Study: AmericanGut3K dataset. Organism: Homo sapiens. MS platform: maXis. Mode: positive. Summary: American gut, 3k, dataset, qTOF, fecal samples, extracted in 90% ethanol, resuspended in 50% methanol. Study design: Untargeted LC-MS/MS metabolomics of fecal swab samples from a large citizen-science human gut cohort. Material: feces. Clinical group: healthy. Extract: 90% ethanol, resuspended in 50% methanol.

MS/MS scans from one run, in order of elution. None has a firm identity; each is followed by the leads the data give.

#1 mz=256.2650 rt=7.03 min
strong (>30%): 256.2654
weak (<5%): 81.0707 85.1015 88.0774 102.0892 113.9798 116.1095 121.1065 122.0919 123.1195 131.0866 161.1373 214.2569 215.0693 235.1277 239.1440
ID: Fragments with one fitting formula: 85.1015 C6H13+.

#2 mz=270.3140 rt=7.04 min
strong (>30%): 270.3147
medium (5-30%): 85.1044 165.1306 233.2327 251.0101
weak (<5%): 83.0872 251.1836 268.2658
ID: Ion formula C18H40N+; adduct and structure open. A better scan would help confirm this.

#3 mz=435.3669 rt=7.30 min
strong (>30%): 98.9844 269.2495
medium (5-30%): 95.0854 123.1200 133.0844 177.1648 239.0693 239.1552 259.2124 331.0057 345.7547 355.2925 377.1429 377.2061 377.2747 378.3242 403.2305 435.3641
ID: Ion formula probably C24H51O6+. A better scan would help confirm this. Much of the strong signal is not assigned to this ion.

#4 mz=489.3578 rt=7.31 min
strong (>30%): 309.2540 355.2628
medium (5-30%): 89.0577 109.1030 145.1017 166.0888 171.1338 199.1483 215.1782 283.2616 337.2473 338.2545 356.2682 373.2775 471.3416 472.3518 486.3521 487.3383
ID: Ion formula C30H49O5+; adduct and structure open. A better scan would help confirm this.
Fragment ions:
- 472.3518: C30H48O4+•
- 355.2628: C24H35O2+
- 283.2616: C18H35O2+
- 215.1782: C16H23+
- 199.1483: C15H19+
- 145.1017: C11H13+

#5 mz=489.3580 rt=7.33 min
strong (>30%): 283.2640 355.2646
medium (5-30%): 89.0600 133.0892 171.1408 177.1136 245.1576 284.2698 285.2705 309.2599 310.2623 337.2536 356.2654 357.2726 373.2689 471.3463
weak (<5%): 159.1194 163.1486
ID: Ion formula probably C30H49O5+. Class: Steroids and steroid derivatives.
Fragment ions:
- 471.3463: C30H47O4+ (H2O lost)
- 355.2646: C24H35O2+
- 283.2640: C18H35O2+
- 163.1486: C12H19+
Chance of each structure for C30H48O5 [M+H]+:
- COC(=O)CCC(C)C1CCC2C3C(=O)CC4CC(OC5CCCCO5)CCC4(C)C3CCC12C, p=0.10
- CC(CCC(=O)OC1CCC(O)CC1)C1CCC2C3CCC4CC(O)CCC4(C)C3CC(=O)C12C (in silico), p=0.09
- CC(CCC(=O)OC1CCC(O)CC1)C1CCC2C3C(=O)CC4CC(O)CCC4(C)C3CCC12C (in silico), p=0.03
- none of these, p=0.78

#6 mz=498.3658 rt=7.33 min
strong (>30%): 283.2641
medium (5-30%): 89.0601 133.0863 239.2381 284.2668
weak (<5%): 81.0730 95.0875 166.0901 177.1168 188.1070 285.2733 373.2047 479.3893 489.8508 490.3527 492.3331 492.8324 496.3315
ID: Fragments with one fitting formula: 89.0601 C4H9O2+.

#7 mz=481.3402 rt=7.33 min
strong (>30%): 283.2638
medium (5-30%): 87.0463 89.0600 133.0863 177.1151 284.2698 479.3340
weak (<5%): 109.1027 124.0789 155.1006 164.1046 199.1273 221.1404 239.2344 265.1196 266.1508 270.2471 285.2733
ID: Fragments with one fitting formula: 89.0600 C4H9O2+.

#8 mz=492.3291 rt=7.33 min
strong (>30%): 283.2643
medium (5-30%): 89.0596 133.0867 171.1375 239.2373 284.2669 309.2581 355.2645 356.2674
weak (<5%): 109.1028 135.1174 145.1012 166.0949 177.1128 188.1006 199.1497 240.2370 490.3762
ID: Ion formula probably C28H46NO6+. A better scan would help confirm this.
Fragment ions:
- 355.2645: C24H35O2+
- 309.2581: C23H33+
- 283.2643: C18H35O2+
- 239.2373: C16H31O+
- 171.1375: C10H19O2+
